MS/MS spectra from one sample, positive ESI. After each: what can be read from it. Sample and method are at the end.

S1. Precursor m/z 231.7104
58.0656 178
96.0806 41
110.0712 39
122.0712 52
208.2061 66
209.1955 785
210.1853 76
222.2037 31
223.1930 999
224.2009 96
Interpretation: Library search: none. No confident formula. RT 3.9 min.

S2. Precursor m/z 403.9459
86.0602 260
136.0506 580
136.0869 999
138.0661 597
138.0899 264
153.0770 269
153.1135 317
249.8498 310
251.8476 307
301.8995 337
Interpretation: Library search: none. No confident formula. Low-mass fragments fit 153.1135 C7H13N4+, 153.0770 C6H9N4O+, 138.0661 C6H8N3O+, 136.0869 C7H10N3+, 86.0602 C4H8NO+. RT 4.0 min.

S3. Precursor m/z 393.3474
72.0811 655 C4H10N+
80.0496 184 C5H6N+
81.0700 155 C6H9+
84.0809 242 C5H10N+
86.0965 151 C5H12N+
98.0964 241 C6H12N+
122.0713 933
123.0749 928
140.1433 217 C9H18N+
393.3473 999 precursor
Interpretation: C24H45N2O2+; most likely C24H44N2O2 as [M+H]+. No structure assigned. This scan alone may not settle the call. RT 4.0 min.

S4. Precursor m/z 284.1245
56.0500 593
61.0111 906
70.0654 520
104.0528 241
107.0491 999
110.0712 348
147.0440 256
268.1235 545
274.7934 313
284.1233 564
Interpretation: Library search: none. No confident formula. Low-mass fragments fit 110.0712 C5H8N3+, 107.0491 C7H7O+, 70.0654 C4H8N+, 56.0500 C3H6N+. RT 3.9 min.

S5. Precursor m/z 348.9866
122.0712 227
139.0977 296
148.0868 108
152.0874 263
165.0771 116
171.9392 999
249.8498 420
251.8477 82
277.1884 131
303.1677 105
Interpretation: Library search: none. No confident formula. Low-mass fragments fit 148.0868 C8H10N3+, 139.0977 C6H11N4+, 122.0712 C6H8N3+. RT 3.8 min.

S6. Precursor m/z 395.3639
72.0810 461 C4H10N+
81.0701 143 C6H9+
84.0809 325 C5H10N+
95.0855 94 C7H11+
109.1012 100 C8H13+
140.1434 161 C9H18N+
157.1699 215 C9H21N2+
174.1488 281 C9H20NO2+
276.2686 127 C19H34N+
395.3643 999 precursor
Interpretation: Best ion formula, uncertain: C24H47N2O2+. This ion alone may not settle the call. RT 4.0 min.

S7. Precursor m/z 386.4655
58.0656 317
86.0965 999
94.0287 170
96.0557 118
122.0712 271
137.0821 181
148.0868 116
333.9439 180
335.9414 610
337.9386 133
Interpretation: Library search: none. No confident formula. Low-mass fragments fit 148.0868 C8H10N3+, 137.0821 C6H9N4+, 122.0712 C6H8N3+, 96.0557 C4H6N3+, 94.0287 C5H4NO+, 86.0965 C5H12N+, 58.0656 C3H8N+. RT 3.8 min.

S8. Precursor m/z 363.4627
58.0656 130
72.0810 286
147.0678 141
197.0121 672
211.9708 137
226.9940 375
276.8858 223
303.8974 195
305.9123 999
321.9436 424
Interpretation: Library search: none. No confident formula. Low-mass fragments fit 72.0810 C4H10N+, 58.0656 C3H8N+. RT 3.8 min.

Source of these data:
Source given for the study: environmental samples
Acquired on: Q Exactive
This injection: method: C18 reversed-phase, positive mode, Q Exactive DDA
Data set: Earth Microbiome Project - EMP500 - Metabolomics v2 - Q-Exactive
